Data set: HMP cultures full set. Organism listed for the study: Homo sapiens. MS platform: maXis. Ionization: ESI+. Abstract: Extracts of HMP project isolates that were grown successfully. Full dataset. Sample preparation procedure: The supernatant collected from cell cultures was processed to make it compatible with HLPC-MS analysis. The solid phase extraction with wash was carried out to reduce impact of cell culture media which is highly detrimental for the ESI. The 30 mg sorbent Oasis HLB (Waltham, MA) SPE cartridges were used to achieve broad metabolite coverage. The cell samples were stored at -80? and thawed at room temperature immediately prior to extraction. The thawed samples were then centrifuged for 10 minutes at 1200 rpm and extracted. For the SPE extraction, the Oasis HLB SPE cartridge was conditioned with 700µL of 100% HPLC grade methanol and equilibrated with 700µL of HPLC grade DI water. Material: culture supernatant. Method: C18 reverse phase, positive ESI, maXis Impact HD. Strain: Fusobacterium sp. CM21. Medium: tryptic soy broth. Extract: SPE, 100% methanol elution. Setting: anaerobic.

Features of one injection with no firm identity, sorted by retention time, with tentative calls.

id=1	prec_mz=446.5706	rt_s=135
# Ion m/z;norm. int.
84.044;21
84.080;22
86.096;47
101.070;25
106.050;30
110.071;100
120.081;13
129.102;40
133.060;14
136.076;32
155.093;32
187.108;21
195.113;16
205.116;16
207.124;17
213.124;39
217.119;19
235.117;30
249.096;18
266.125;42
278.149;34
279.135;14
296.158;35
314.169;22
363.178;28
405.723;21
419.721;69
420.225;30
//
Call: Small ions: 120.081 C8H10N+, 106.050 C3H8NO3+, 101.070 C4H9N2O+, 86.096 C5H12N+, 84.080 C5H10N+, 84.044 C4H6NO+. Commonly read as 86.096 (leucine or isoleucine immonium), 84.080 (lysine or pipecolate immonium), 84.044 (glutamate or glutamine fragment), though other structures fit. No formula scored well. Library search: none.

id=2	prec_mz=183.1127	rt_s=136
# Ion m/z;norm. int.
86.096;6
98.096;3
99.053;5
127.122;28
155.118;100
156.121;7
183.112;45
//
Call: Likely formula C9H14N2O2 ([M+H]+, ion C9H15N2O2+). Estimated probability 0.77.
Annotated peaks: m/z 86.096 C5H12N+ (loss of C4H3NO2); m/z 127.122 C7H15N2+ (loss of C2O2); m/z 155.118 C8H15N2O+ (loss of CO); m/z 183.112 C9H15N2O2+ (precursor)
Possible structures for C9H14N2O2 [M+H]+ (probability): Cyclo(dehydroala-Leu), C=C1NC(=O)C(CC(C)C)NC1=O (25%); Brevibactin B, CC=C1NC(=O)C(C(C)C)NC1=O (4%); none of these (71%)

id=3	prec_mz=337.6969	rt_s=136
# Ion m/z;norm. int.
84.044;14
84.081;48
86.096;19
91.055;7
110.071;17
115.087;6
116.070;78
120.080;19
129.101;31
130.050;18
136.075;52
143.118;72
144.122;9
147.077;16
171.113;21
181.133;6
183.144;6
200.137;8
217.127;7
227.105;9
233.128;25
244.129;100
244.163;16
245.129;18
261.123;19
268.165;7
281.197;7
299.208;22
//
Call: Small ions: 130.050 C5H8NO3+, 120.080 C8H10N+, 116.070 C5H10NO2+, 115.087 C5H11N2O+, 91.055 C7H7+, 86.096 C5H12N+, 84.081 C5H10N+, 84.044 C4H6NO+. Commonly read as 120.080 (phenylalanine immonium), 86.096 (leucine or isoleucine immonium), 84.081 (lysine or pipecolate immonium), though other structures fit. No formula scored well. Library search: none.

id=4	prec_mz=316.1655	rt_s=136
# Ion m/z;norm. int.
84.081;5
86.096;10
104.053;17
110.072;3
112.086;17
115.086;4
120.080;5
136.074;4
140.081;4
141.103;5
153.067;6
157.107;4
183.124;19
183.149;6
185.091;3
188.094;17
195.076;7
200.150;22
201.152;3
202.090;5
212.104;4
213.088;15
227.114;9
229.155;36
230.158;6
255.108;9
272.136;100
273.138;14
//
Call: Best ion formula, uncertain: C17H22N3O3+. This ion alone may not settle the call.

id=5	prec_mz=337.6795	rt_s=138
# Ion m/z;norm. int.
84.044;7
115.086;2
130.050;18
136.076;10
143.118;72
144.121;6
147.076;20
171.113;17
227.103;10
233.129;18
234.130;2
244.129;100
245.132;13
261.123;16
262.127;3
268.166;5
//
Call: Small ions: 130.050 C5H8NO3+, 84.044 C4H6NO+. No formula scored well. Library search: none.

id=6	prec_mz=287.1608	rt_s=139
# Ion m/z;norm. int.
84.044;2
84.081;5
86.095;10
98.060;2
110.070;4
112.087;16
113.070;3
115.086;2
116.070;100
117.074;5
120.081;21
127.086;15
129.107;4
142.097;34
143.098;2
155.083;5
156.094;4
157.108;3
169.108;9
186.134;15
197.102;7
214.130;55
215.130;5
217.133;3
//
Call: Small ions: 120.081 C8H10N+, 116.070 C5H10NO2+, 86.095 C5H12N+. Commonly read as 120.081 (phenylalanine immonium), though other structures fit. No formula scored well. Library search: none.

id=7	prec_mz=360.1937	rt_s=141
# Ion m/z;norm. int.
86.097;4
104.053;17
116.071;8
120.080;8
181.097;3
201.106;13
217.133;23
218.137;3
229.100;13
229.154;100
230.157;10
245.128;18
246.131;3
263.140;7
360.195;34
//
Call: Likely formula C16H29N3O4S ([M+H]+, ion C16H30N3O4S+). Estimated probability 0.93.
Annotated peaks: m/z 104.053 C4H10NS+; m/z 116.071 C5H10NO2+; m/z 120.080 C8H10N+; m/z 201.106 C9H17N2OS+; m/z 217.133 C13H17N2O+; m/z 229.100 C10H17N2O2S+; m/z 229.154 C11H21N2O3+; m/z 245.128 C14H17N2O2+; m/z 360.195 C16H30N3O4S+ (precursor)
Possible structures for C16H29N3O4S [M+H]+ (probability): Met-Pro-Ile, CCC(C)C(NC(=O)C1CCCN1C(=O)C(N)CCSC)C(=O)O (26%); Met-Pro-Leu, CSCCC(N)C(=O)N1CCCC1C(=O)NC(CC(C)C)C(=O)O (21%); none of these (53%)

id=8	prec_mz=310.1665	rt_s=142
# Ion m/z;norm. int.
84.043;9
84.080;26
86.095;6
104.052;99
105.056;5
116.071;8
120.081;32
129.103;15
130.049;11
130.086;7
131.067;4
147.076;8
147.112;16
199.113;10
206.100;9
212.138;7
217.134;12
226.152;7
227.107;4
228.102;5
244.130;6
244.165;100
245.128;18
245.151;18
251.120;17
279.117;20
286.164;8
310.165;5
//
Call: Small ions: 130.049 C5H8NO3+, 129.103 C6H13N2O+, 120.081 C8H10N+, 116.071 C5H10NO2+, 84.080 C5H10N+. Commonly read as 120.081 (phenylalanine immonium), 84.080 (lysine or pipecolate immonium), though other structures fit. No formula scored well. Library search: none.

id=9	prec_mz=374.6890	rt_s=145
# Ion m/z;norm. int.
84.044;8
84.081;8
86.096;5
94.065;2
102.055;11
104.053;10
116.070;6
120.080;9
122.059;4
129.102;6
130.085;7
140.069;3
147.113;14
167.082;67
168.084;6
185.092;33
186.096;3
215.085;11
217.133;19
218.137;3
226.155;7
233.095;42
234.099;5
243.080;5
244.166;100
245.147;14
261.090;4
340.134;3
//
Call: Small ions: 120.080 C8H10N+, 116.070 C5H10NO2+, 102.055 C4H8NO2+, 84.081 C5H10N+, 84.044 C4H6NO+. No formula scored well. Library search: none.

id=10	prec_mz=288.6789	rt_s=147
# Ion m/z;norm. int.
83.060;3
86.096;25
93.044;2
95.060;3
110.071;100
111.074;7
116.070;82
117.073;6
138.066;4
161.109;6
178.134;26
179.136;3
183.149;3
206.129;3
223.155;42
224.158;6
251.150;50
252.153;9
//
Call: Small ions: 86.096 C5H12N+. Commonly read as 86.096 (leucine or isoleucine immonium), though other structures fit. No formula scored well. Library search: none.

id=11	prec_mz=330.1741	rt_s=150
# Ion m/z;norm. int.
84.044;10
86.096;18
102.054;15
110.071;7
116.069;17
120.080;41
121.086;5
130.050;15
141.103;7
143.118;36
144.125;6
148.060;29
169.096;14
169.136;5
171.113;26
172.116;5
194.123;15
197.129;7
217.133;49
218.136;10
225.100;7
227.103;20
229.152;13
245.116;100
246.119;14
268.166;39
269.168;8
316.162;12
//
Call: Small ions: 141.103 C7H13N2O+, 102.054 C4H8NO2+, 86.096 C5H12N+, 84.044 C4H6NO+. Commonly read as 86.096 (leucine or isoleucine immonium), though other structures fit. No formula scored well. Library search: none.

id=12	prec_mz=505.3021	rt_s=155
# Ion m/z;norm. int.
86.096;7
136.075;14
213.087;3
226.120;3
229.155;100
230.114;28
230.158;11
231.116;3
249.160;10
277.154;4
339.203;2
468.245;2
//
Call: Likely formula C26H40N4O6 ([M+H]+, ion C26H41N4O6+). Estimated probability 0.89.
Annotated peaks: m/z 86.096 C5H12N+; m/z 136.075 C8H10NO+; m/z 229.155 C11H21N2O3+; m/z 249.160 C14H21N2O2+

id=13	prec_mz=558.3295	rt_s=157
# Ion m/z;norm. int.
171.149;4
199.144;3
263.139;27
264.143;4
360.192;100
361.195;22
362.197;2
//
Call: [M+H]+ of C29H43N5O6; probably CC(C)C(N)C(=O)NC(C(=O)N1CCCC1C(=O)N1CCCC1C(=O)NC(Cc1ccccc1)C(=O)O)C(C)C or a near isomer. Likely class: Polypeptides. Estimated probability 0.78.
Annotated peaks: m/z 263.139 C14H19N2O3+; m/z 360.192 C19H26N3O4+
Possible structures for C29H43N5O6 [M+H]+ (probability): CC(C)C(N)C(=O)NC(C(=O)N1CCCC1C(=O)N1CCCC1C(=O)NC(Cc1ccccc1)C(=O)O)C(C)C (78%); none of these (22%)

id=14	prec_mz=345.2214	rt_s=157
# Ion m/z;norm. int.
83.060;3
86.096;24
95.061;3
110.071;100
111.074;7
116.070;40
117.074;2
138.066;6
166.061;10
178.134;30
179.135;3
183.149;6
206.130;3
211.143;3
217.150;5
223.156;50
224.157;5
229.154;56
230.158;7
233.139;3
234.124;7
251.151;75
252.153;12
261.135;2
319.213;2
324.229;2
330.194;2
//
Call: Probably not a sample metabolite as such: magnesium adduct ion, MgC13H34N2O5Na+. Estimated probability 0.51.

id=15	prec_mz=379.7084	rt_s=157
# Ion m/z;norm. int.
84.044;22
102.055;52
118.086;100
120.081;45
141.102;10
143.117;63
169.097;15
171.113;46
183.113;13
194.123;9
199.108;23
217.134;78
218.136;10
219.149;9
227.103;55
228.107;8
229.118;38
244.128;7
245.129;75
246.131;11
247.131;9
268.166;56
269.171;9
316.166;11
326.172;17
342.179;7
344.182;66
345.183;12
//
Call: Small ions: 120.081 C8H10N+, 118.086 C5H12NO2+, 102.055 C4H8NO2+, 84.044 C4H6NO+. Commonly read as 120.081 (phenylalanine immonium), 84.044 (glutamate or glutamine fragment), though other structures fit. No formula scored well. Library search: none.
